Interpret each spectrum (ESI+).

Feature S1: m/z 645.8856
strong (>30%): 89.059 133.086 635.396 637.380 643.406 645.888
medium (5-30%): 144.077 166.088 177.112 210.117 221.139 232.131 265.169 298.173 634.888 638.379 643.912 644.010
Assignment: By mass alone: 133.086 C6H13O3+, 89.059 C4H9O2+. It comes off at 218 s.

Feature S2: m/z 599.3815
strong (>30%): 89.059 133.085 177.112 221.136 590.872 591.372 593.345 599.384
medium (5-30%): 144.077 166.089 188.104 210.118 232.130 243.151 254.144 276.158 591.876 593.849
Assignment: By mass alone: 89.059 C4H9O2+. It comes off at 215 s.

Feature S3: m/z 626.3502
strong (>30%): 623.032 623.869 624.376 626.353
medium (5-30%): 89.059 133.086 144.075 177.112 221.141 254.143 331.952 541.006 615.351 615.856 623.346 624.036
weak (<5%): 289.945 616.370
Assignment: Ion formula probably C30H53NNaO11+. Another ion of the same compound would help confirm this. Some main peaks are unassigned, so the spectrum may be mixed. It comes off at 217 s.

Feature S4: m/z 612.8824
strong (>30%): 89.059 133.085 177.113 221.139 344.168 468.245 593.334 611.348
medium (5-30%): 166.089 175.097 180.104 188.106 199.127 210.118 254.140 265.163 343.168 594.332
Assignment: By mass alone: 89.059 C4H9O2+. It comes off at 217 s.

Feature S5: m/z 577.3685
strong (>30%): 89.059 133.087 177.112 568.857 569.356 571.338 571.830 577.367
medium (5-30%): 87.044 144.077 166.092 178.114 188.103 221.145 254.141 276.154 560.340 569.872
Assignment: Precursor loses NH3 to 560.340. By mass alone: 133.087 C6H13O3+, 89.059 C4H9O2+, 87.044 C4H7O2+. It comes off at 214 s.

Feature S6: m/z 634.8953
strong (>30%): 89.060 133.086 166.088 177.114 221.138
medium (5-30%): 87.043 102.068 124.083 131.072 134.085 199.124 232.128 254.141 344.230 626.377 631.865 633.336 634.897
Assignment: By mass alone: 89.060 C4H9O2+, 87.043 C4H7O2+. It comes off at 218 s.

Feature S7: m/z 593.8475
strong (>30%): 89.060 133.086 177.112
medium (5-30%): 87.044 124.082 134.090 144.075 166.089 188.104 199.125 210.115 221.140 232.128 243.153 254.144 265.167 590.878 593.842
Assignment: By mass alone: 133.086 C6H13O3+, 89.060 C4H9O2+, 87.044 C4H7O2+. It comes off at 216 s.

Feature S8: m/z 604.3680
strong (>30%): 89.059 [C4H9O2+] 133.086 [C6H13O3+] 177.112 [C8H17O4+] 199.127 221.140 [C13H19NO2+•]
medium (5-30%): 87.044 [C4H7O2+] 90.062 102.067 124.081 131.070 [C6H11O3+] 146.094 155.100 166.091 243.154 265.169 593.342 601.858 602.364
Assignment: Ion formula probably C30H54NO11+. A better scan would help confirm this. Confidence 0.85. It comes off at 217 s.

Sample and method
Organism: Homo sapiens
Acquired on: maXis impact HD
Study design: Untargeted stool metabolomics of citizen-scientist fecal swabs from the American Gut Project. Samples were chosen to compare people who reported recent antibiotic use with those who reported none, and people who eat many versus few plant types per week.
Extract: 90% ethanol-water
Method: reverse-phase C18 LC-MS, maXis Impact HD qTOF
Material: stool (fecal swab)
Data set: American Gut Phase 1 - Metabolomics
Tags: human, stool, fecal, metabolome
Accession: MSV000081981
